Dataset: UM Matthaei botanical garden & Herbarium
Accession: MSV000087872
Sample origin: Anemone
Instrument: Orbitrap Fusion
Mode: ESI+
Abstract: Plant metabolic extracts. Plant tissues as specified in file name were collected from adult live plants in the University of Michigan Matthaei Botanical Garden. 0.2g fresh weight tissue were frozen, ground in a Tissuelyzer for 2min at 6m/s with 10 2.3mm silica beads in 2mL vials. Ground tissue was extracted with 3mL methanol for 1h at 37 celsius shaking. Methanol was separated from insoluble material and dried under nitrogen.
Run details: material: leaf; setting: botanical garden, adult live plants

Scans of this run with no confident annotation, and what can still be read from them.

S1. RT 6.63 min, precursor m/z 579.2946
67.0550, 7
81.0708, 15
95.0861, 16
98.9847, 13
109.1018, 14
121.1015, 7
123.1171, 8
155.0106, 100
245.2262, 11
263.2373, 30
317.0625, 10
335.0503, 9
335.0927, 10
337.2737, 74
Tentative composition C27H48O11P+. Likely class: Glycerophospholipids. Estimated probability 0.81.
Peak formulas, by exact mass: 67.0550 C5H7+; 81.0708 C6H9+; 95.0861 C7H11+; 98.9847 H4O4P+; 109.1018 C8H13+; 121.1015 C9H13+; 123.1171 C9H15+; 155.0106 C3H8O5P+; 245.2262 C18H29+; 263.2373 C18H31O+; 337.2737 C21H37O3+

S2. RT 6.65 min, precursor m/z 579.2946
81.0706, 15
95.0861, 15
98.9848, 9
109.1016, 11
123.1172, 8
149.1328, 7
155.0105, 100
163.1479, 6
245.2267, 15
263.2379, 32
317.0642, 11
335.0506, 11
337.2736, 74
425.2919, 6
Tentative composition C27H48O11P+. Likely class: Glycerophospholipids. Estimated probability 0.81.
Peak formulas, by exact mass: 81.0706 C6H9+; 95.0861 C7H11+; 98.9848 H4O4P+; 109.1016 C8H13+; 123.1172 C9H15+; 149.1328 C11H17+; 155.0105 C3H8O5P+; 163.1479 C12H19+; 245.2267 C18H29+; 263.2379 C18H31O+; 317.0642 C9H18O10P+; 337.2736 C21H37O3+; 425.2919 C24H41O6+

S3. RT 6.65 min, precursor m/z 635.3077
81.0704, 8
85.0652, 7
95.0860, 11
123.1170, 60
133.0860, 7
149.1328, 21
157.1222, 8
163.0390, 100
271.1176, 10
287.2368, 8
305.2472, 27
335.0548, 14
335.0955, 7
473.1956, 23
Tentative composition C33H47O12+. Another ion of the same compound would help confirm this. Estimated probability 0.60.
Peak formulas, by exact mass: 81.0704 C6H9+; 85.0652 C5H9O+; 95.0860 C7H11+; 123.1170 C9H15+; 133.0860 C6H13O3+; 149.1328 C11H17+; 157.1222 C9H17O2+; 163.0390 C9H7O3+; 271.1176 C13H19O6+; 287.2368 C20H31O+; 305.2472 C20H33O2+; 335.0548 C19H11O6+

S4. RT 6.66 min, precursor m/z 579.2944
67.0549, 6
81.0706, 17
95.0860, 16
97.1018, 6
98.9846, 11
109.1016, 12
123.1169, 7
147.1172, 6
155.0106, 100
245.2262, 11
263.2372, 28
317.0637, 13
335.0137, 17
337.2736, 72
Tentative composition C27H48O11P+. Likely class: Glycerophospholipids. Estimated probability 0.81.
Peak formulas, by exact mass: 67.0549 C5H7+; 81.0706 C6H9+; 95.0860 C7H11+; 97.1018 C7H13+; 98.9846 H4O4P+; 109.1016 C8H13+; 123.1169 C9H15+; 147.1172 C11H15+; 155.0106 C3H8O5P+; 245.2262 C18H29+; 263.2372 C18H31O+; 317.0637 C9H18O10P+; 337.2736 C21H37O3+

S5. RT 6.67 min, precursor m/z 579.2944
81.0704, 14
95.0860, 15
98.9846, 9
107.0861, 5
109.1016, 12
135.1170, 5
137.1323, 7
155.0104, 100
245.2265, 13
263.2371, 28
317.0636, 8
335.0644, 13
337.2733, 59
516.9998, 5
Tentative composition C27H48O11P+. Estimated probability 0.81.
Peak formulas, by exact mass: 81.0704 C6H9+; 95.0860 C7H11+; 98.9846 H4O4P+; 107.0861 C8H11+; 109.1016 C8H13+; 135.1170 C10H15+; 137.1323 C10H17+; 155.0104 C3H8O5P+; 245.2265 C18H29+; 263.2371 C18H31O+; 317.0636 C9H18O10P+; 337.2733 C21H37O3+

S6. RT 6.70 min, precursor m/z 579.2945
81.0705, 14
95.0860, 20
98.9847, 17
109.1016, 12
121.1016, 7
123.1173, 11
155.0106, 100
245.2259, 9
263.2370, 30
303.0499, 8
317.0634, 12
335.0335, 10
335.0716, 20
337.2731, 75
Tentative composition C27H48O11P+. Likely class: Glycerophospholipids. Estimated probability 0.81.
Peak formulas, by exact mass: 81.0705 C6H9+; 95.0860 C7H11+; 98.9847 H4O4P+; 109.1016 C8H13+; 121.1016 C9H13+; 123.1173 C9H15+; 155.0106 C3H8O5P+; 245.2259 C18H29+; 263.2370 C18H31O+; 303.0499 C15H11O7+; 317.0634 C9H18O10P+

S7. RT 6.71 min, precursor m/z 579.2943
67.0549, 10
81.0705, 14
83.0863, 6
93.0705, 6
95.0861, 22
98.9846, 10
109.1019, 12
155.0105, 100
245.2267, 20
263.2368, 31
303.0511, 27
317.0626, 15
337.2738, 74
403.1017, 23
Tentative composition C27H48O11P+. Estimated probability 0.81.
Peak formulas, by exact mass: 67.0549 C5H7+; 81.0705 C6H9+; 83.0863 C6H11+; 93.0705 C7H9+; 95.0861 C7H11+; 98.9846 H4O4P+; 109.1019 C8H13+; 155.0105 C3H8O5P+; 245.2267 C18H29+; 263.2368 C18H31O+; 303.0511 C15H11O7+; 337.2738 C21H37O3+

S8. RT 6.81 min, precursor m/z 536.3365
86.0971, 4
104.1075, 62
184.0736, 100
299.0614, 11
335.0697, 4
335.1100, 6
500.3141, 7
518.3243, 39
A weak lead: LPC 18:2;O, C26H50NO8P, [M+H]+. Estimated probability 0.93.
Peak formulas, by exact mass: 86.0971 C5H12N+; 104.1075 C5H14NO+; 184.0736 C5H15NO4P+; 500.3141 C26H47NO6P+ loss of 2 H2O; 518.3243 C26H49NO7P+ loss of H2O

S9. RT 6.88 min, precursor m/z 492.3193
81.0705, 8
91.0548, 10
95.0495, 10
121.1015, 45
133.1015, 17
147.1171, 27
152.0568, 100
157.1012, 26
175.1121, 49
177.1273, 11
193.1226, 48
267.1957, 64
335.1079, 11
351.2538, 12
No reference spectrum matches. Formula: undetermined. Small ions: 157.1012 C12H13+, 147.1171 C11H15+, 133.1015 C10H13+, 121.1015 C9H13+, 95.0495 C6H7O+, 91.0548 C7H7+, 81.0705 C6H9+.

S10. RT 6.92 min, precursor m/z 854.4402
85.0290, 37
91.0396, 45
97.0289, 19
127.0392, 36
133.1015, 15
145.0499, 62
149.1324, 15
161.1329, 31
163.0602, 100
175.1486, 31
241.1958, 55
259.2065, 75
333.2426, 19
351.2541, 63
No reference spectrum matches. Formula: undetermined. Small ions: 161.1329 C12H17+, 149.1324 C11H17+, 145.0499 C6H9O4+, 133.1015 C10H13+, 127.0392 C6H7O3+, 97.0289 C5H5O2+, 91.0396 C3H7O3+, 85.0290 C4H5O2+.

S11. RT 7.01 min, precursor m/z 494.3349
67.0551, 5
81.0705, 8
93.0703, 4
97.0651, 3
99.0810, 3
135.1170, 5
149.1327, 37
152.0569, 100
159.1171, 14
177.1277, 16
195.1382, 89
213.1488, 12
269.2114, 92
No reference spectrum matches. Formula: undetermined. Small ions: 159.1171 C12H15+, 149.1327 C11H17+, 81.0705 C6H9+.

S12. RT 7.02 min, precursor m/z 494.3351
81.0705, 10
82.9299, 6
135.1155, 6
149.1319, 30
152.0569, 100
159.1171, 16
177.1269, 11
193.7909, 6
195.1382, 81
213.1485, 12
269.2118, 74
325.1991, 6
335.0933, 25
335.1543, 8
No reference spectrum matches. Formula: undetermined. Small ions: 159.1171 C12H15+, 81.0705 C6H9+.

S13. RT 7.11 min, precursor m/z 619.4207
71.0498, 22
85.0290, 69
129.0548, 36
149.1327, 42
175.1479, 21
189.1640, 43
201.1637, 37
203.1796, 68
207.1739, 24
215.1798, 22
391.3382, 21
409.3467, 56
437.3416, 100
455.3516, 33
Tentatively CC1OC(OC2CCC3(C)C(CCC4(C)C3CC=C3C5CC(C)(C)CCC5(C(=O)O)CCC34C)C2(C)CO)C(O)C(O)C1O or a related isomer (C36H58O8, [M+H]+). Likely class: Prenol lipids. Estimated probability 0.51.
Candidates for C36H58O8 [M+H]+, with the chance of each: CC1OC(OC2CCC3(C)C(CCC4(C)C3CC=C3C5CC(C)(C)CCC5(C(=O)O)CCC34C)C2(C)CO)C(O)C(O)C1O (8%); CC1OC(OC(=O)C23CCC(C)(C)CC2C2=CCC4C5(C)CCC(O)C(C)(CO)C5CCC4(C)C2(C)CC3)C(O)C(O)C1O (in silico) (6%); CC(O)C(O)C(O)C(O)C1OCC2(C)C(CCC3(C)C2CCC2(C)C3CC=C3C4CC(C)(C)CCC4(C(=O)O)CCC32C)O1 (5%); other (81%)
Peak formulas, by exact mass: 71.0498 C4H7O+; 85.0290 C4H5O2+; 129.0548 C6H9O3+; 149.1327 C11H17+; 175.1479 C13H19+; 189.1640 C14H21+; 201.1637 C15H21+; 203.1796 C15H23+; 207.1739 C14H23O+; 215.1798 C16H23+; 409.3467 C29H45O+; 437.3416 C30H45O2+; 455.3516 C30H47O3+

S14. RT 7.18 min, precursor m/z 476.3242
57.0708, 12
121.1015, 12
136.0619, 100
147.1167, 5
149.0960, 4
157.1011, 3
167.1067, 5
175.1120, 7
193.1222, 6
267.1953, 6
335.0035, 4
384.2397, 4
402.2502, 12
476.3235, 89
Tentative composition C25H42N5O4+. Estimated probability 0.65.
Peak formulas, by exact mass: 57.0708 C4H9+; 121.1015 C9H13+; 136.0619 C5H6N5+; 147.1167 C11H15+; 149.0960 C10H13O+; 167.1067 C10H15O2+; 175.1120 C12H15O+; 193.1222 C12H17O2+; 267.1953 C16H27O3+; 402.2502 C21H32N5O3+ loss of C4H10O; 476.3235 C25H42N5O4+ precursor

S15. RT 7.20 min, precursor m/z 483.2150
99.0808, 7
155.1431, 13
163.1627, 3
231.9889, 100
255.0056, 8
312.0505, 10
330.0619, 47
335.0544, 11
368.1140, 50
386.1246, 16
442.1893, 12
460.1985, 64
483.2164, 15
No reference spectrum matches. Formula: undetermined. Small ions: 155.1431 C10H19O+, 99.0808 C6H11O+.

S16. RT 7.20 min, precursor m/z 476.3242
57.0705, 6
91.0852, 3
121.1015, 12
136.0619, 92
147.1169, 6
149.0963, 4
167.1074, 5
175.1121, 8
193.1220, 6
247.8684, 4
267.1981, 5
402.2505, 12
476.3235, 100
Tentative composition C25H42N5O4+. Estimated probability 0.65.
Peak formulas, by exact mass: 57.0705 C4H9+; 121.1015 C9H13+; 136.0619 C5H6N5+; 147.1169 C11H15+; 149.0963 C10H13O+; 167.1074 C10H15O2+; 175.1121 C12H15O+; 193.1220 C12H17O2+; 402.2505 C21H32N5O3+ loss of C4H10O; 476.3235 C25H42N5O4+ precursor

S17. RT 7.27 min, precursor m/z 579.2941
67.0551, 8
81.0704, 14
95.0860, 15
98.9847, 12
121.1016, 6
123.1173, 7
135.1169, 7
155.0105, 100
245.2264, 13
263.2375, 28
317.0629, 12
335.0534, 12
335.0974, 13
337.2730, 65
Tentative composition C27H48O11P+. Likely class: Glycerophospholipids. Estimated probability 0.81.
Peak formulas, by exact mass: 67.0551 C5H7+; 81.0704 C6H9+; 95.0860 C7H11+; 98.9847 H4O4P+; 121.1016 C9H13+; 123.1173 C9H15+; 135.1169 C10H15+; 155.0105 C3H8O5P+; 245.2264 C18H29+; 263.2375 C18H31O+; 317.0629 C9H18O10P+; 335.0534 C12H16O9P+

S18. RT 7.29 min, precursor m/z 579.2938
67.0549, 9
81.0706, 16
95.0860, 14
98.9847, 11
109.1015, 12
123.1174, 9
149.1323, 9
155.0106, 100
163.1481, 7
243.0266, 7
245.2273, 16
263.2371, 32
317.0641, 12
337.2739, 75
Tentative composition C27H48O11P+. Estimated probability 0.81.
Peak formulas, by exact mass: 67.0549 C5H7+; 81.0706 C6H9+; 95.0860 C7H11+; 98.9847 H4O4P+; 109.1015 C8H13+; 123.1174 C9H15+; 149.1323 C11H17+; 155.0106 C3H8O5P+; 163.1481 C12H19+; 243.0266 C6H12O8P+; 245.2273 C18H29+; 263.2371 C18H31O+; 317.0641 C9H18O10P+; 337.2739 C21H37O3+

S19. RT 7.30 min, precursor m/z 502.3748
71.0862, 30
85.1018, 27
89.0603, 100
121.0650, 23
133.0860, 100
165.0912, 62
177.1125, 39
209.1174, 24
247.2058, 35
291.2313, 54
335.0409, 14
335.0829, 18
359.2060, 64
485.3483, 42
Tentatively CCCCCCCCCc1ccc(OCCOCCOCCOCCOCCOCCO)cc1 or a related isomer (C27H48O7, [M+NH4]+). Likely class: Benzene and substituted derivatives. Estimated probability 0.51.
Candidates for C27H48O7 [M+NH4]+, with the chance of each: CCCCCCC(C)(C)c1ccc(OCCOCCOCCOCCOCCOCCO)cc1 (21%); CCCCCCCCCc1ccc(OCCOCCOCCOCCOCCOCCO)cc1 (14%); other (65%)
Peak formulas, by exact mass: 71.0862 C5H11+; 85.1018 C6H13+; 121.0650 C8H9O+; 165.0912 C10H13O2+; 209.1174 C12H17O3+; 247.2058 C17H27O+; 359.2060 C18H31O7+; 485.3483 C27H49O7+ loss of NH3

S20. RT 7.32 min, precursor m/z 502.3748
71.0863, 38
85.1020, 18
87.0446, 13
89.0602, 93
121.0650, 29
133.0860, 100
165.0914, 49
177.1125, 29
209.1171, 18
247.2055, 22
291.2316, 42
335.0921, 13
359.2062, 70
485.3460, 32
Tentatively CCCCCCCCCc1ccc(OCCOCCOCCOCCOCCOCCO)cc1 or a related isomer (C27H48O7, [M+NH4]+). Likely class: Benzene and substituted derivatives. Estimated probability 0.51.
Candidates for C27H48O7 [M+NH4]+, with the chance of each: CCCCCCC(C)(C)c1ccc(OCCOCCOCCOCCOCCOCCO)cc1 (21%); CCCCCCCCCc1ccc(OCCOCCOCCOCCOCCOCCO)cc1 (14%); other (65%)
Peak formulas, by exact mass: 71.0863 C5H11+; 85.1020 C6H13+; 87.0446 C4H7O2+; 121.0650 C8H9O+; 165.0914 C10H13O2+; 209.1171 C12H17O3+; 247.2055 C17H27O+; 359.2062 C18H31O7+

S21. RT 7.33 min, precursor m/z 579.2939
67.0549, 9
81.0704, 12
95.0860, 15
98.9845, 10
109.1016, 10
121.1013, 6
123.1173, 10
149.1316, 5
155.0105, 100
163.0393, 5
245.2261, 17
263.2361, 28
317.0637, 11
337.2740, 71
Tentative composition C27H48O11P+. Likely class: Glycerophospholipids. Estimated probability 0.81.
Peak formulas, by exact mass: 67.0549 C5H7+; 81.0704 C6H9+; 95.0860 C7H11+; 98.9845 H4O4P+; 109.1016 C8H13+; 121.1013 C9H13+; 123.1173 C9H15+; 155.0105 C3H8O5P+; 163.0393 C9H7O3+; 245.2261 C18H29+; 317.0637 C9H18O10P+; 337.2740 C21H37O3+

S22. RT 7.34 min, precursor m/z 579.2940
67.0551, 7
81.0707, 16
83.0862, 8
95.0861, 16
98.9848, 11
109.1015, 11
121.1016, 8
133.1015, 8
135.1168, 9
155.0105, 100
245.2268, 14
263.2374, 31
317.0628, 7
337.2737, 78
Tentative composition C27H48O11P+. Likely class: Glycerophospholipids. Estimated probability 0.81.
Peak formulas, by exact mass: 67.0551 C5H7+; 81.0707 C6H9+; 83.0862 C6H11+; 95.0861 C7H11+; 98.9848 H4O4P+; 109.1015 C8H13+; 121.1016 C9H13+; 133.1015 C10H13+; 135.1168 C10H15+; 155.0105 C3H8O5P+; 245.2268 C18H29+; 263.2374 C18H31O+; 317.0628 C9H18O10P+; 337.2737 C21H37O3+

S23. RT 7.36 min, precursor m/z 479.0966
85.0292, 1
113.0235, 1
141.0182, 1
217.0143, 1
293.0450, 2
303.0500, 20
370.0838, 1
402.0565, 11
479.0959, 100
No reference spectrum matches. Ranked ion formulas (unconfirmed): C23H20NaO10+ 0.11.

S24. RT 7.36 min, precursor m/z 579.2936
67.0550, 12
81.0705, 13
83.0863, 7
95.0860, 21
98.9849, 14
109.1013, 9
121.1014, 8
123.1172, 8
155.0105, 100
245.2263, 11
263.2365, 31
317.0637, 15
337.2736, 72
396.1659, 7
Tentative composition C27H48O11P+. Likely class: Glycerophospholipids. Estimated probability 0.81.
Peak formulas, by exact mass: 67.0550 C5H7+; 81.0705 C6H9+; 83.0863 C6H11+; 95.0860 C7H11+; 98.9849 H4O4P+; 109.1013 C8H13+; 121.1014 C9H13+; 123.1172 C9H15+; 155.0105 C3H8O5P+; 245.2263 C18H29+; 263.2365 C18H31O+; 317.0637 C9H18O10P+; 337.2736 C21H37O3+

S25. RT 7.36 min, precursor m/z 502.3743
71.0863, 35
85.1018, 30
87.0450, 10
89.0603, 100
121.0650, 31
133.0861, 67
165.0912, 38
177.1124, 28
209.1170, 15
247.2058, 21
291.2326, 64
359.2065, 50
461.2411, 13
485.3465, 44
Tentatively CCCCCCCCCc1ccc(OCCOCCOCCOCCOCCOCCO)cc1 or a related isomer (C27H48O7, [M+NH4]+). Likely class: Benzene and substituted derivatives. Estimated probability 0.51.
Candidates for C27H48O7 [M+NH4]+, with the chance of each: CCCCCCC(C)(C)c1ccc(OCCOCCOCCOCCOCCOCCO)cc1 (21%); CCCCCCCCCc1ccc(OCCOCCOCCOCCOCCOCCO)cc1 (14%); other (65%)
Peak formulas, by exact mass: 71.0863 C5H11+; 85.1018 C6H13+; 87.0450 C4H7O2+; 121.0650 C8H9O+; 165.0912 C10H13O2+; 209.1170 C12H17O3+; 247.2058 C17H27O+; 359.2065 C18H31O7+

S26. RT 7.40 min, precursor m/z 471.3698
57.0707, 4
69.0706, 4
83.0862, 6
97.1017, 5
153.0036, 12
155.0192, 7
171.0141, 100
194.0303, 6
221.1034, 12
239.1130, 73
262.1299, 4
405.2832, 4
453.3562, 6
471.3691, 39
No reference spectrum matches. Formula: undetermined. Small ions: 97.1017 C7H13+, 83.0862 C6H11+.

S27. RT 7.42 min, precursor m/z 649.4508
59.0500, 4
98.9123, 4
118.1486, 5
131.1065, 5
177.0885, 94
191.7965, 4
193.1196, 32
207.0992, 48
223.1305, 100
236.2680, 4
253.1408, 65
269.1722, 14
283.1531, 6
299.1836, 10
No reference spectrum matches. Ranked ion formulas (unconfirmed): C32H66NaO11+ 0.41.

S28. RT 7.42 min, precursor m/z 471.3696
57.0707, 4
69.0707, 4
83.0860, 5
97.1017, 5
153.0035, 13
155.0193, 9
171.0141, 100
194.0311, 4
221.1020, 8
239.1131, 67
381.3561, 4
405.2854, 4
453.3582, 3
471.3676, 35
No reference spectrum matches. Formula: undetermined. Small ions: 97.1017 C7H13+, 83.0860 C6H11+.

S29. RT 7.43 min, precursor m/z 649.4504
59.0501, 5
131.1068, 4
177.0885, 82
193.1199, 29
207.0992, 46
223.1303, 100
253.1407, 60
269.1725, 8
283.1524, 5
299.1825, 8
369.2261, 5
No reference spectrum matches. Ranked ion formulas (unconfirmed): C32H66NaO11+ 0.31.
